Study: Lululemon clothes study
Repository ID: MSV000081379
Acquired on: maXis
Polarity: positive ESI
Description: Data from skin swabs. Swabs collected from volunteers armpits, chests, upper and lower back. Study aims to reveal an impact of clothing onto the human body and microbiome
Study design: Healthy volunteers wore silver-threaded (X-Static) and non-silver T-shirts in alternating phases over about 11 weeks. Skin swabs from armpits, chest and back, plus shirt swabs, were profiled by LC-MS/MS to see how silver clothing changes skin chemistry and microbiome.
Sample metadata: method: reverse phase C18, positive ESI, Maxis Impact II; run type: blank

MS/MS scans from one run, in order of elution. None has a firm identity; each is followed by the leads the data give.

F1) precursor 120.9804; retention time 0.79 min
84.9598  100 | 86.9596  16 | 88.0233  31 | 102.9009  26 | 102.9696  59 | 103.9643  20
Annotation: Reads as inorganic or metal-containing ion. A better scan would help confirm this. (p = 0.68)

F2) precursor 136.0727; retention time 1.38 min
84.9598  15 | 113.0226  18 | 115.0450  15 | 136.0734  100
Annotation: Tentative composition C6H11NNaO+. A better scan would help confirm this.

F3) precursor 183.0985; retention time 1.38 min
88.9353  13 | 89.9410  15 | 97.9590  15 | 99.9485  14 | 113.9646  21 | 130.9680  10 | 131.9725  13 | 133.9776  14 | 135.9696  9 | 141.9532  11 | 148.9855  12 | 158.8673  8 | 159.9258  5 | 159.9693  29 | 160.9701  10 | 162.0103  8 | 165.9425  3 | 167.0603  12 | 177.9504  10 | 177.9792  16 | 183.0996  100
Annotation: Reads as inorganic or metal-containing ion. A better scan would help confirm this. (p = 0.78)

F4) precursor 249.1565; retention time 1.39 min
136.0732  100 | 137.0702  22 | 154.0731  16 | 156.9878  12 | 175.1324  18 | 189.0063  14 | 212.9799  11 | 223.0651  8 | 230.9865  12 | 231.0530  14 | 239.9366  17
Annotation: The ion is C12H22N2NaO2+. A better scan would help confirm this. (p = 0.98).
Fragment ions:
- m/z 136.0732 C6H11NNaO+ (C6H11NO lost)

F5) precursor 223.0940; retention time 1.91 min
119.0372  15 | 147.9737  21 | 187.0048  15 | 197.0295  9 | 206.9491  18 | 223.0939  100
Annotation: Tentative composition C10H16NaO4+. A better scan would help confirm this.

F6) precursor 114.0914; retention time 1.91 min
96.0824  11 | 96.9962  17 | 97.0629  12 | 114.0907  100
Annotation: The ion is C6H12NO+.

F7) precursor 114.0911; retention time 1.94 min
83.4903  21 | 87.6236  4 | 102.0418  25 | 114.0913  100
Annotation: Tentative composition C6H12NO+. A better scan would help confirm this.

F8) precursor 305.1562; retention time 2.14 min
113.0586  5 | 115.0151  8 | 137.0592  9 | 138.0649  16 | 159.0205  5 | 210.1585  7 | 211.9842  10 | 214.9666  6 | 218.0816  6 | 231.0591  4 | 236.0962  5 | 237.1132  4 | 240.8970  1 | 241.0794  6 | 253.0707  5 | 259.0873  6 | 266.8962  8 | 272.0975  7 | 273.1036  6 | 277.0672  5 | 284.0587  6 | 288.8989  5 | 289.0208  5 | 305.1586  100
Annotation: The ion is C12H26NaO7+. This ion alone may not settle the call.

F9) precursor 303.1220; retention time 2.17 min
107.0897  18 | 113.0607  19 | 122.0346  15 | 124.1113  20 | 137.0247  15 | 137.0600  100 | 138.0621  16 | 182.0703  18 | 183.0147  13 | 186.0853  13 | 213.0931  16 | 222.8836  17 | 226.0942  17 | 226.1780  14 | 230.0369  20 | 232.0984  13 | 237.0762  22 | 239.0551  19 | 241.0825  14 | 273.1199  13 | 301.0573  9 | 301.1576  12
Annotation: The ion is C17H19O5+. A better scan would help confirm this. Some main peaks are unassigned, so the spectrum may be mixed.

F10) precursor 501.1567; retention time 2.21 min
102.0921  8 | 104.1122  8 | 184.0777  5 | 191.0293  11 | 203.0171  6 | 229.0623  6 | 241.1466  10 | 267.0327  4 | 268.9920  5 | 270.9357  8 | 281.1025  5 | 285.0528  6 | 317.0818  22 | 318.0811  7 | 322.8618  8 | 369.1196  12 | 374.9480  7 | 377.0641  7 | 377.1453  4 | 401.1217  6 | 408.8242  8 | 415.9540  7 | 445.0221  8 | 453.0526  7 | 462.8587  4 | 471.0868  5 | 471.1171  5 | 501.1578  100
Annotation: Tentative composition C20H30NaO13+.

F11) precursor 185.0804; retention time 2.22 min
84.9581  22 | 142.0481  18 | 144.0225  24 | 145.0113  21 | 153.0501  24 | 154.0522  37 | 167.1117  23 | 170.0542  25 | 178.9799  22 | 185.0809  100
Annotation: Tentative composition C9H13O4+. A better scan would help confirm this. Some main peaks are unassigned, so the spectrum may be mixed.

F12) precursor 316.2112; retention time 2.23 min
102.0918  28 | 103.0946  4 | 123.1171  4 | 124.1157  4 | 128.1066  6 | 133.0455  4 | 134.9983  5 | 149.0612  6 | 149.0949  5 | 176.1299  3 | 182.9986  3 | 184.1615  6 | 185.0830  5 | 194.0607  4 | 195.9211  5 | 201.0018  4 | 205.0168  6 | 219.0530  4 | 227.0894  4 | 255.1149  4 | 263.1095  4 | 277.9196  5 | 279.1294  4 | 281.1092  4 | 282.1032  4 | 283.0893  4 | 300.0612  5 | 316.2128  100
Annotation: The ion is C16H30NO5+. A better scan would help confirm this.

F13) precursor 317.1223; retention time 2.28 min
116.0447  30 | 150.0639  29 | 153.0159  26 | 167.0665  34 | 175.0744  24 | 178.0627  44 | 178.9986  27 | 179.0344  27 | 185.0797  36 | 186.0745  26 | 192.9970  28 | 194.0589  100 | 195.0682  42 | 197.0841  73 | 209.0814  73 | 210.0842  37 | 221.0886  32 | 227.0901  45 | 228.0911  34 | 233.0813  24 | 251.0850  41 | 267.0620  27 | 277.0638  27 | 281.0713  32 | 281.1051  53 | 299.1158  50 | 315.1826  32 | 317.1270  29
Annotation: Tentative composition C14H21O8+.

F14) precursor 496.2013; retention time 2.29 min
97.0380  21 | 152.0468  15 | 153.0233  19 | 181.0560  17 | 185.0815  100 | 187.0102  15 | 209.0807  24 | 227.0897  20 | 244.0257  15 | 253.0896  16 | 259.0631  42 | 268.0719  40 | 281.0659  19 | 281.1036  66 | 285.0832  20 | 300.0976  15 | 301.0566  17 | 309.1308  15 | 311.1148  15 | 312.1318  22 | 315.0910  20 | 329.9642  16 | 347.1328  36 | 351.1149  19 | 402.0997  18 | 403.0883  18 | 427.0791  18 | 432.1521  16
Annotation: Tentative composition C20H34NO13+. (p = 0.58).
Fragment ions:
- m/z 185.0815 C9H13O4+
- m/z 187.0102 C3H7O9+
- m/z 209.0807 C11H13O4+
- m/z 227.0897 C11H15O5+
- m/z 253.0896 C9H17O8+
- m/z 285.0832 C9H17O10+
- m/z 312.1318 C11H22NO9+ (C9H12O4 lost)
- m/z 315.0910 C10H19O11+ (C10H15NO2 lost)
- m/z 347.1328 C15H23O9+ (C5H11NO4 lost)
- m/z 351.1149 C10H23O13+ (C10H11N lost)
- m/z 432.1521 C18H26NO11+ (C2H8O2 lost)

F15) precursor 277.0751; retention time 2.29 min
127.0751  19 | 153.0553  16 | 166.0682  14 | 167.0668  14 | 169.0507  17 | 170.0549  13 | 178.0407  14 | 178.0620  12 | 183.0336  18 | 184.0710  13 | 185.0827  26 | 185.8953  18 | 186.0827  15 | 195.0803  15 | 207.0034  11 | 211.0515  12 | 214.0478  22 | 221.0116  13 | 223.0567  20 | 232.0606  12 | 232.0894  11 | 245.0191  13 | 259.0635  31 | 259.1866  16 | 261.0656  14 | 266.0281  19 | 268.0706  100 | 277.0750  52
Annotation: Mass differences fit H2O to 259.0635, C4H8 to 221.0116. No confident formula. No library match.

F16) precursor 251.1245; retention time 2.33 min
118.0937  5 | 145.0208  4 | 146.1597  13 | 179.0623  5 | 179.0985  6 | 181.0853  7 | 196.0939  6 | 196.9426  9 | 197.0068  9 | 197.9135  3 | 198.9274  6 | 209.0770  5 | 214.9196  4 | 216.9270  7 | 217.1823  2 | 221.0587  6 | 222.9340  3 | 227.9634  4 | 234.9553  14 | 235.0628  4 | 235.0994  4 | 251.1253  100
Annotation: Tentative composition C12H20NaO4+. A better scan would help confirm this.

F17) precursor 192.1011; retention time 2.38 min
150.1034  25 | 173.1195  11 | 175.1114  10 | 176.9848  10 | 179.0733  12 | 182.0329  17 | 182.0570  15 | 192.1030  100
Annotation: Tentative composition C11H14NO2+. A better scan would help confirm this.

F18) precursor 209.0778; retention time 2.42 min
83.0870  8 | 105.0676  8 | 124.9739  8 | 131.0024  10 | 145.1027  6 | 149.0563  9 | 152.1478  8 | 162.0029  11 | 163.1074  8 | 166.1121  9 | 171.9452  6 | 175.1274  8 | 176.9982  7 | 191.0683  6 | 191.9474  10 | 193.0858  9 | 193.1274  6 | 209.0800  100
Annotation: Tentative composition C9H14NaO4+. A better scan would help confirm this.

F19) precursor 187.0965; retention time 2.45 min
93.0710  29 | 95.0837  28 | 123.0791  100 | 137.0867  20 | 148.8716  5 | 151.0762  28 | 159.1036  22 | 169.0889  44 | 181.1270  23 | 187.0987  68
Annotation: C9H15O4+; most likely C9H14O4 as [M+H]+. No structure assigned. (p = 0.87).
Fragment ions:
- m/z 93.0710 C7H9+ (C2H6O4 lost)
- m/z 95.0837 C7H11+ (C2H4O4 lost)
- m/z 123.0791 C8H11O+ (CH2O2 + H2O lost)
- m/z 151.0762 C9H11O2+ (2 H2O lost)
- m/z 187.0987 precursor
